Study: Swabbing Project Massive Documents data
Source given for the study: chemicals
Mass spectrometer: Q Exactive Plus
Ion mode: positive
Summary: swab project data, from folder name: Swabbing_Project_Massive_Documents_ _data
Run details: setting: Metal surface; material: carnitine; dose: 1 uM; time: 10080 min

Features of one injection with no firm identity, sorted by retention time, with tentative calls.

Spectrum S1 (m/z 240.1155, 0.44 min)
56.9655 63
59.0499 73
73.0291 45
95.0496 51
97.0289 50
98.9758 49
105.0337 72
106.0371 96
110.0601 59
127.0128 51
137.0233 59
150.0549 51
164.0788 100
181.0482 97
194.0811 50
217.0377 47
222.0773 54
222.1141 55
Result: Likely metal adduct ion. A better scan would help confirm this.

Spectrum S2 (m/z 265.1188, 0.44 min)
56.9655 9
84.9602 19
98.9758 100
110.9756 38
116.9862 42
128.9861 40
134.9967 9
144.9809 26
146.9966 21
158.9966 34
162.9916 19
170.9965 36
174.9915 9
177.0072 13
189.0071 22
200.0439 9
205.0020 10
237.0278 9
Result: Probably not a sample metabolite as such: calcium adduct ion, CaC7H21N4O4+.

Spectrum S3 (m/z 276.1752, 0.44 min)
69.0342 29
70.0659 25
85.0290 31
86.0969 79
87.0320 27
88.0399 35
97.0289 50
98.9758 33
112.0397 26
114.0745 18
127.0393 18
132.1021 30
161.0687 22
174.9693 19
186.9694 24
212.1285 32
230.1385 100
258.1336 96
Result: Likely inorganic or metal-containing ion. A better scan would help confirm this.
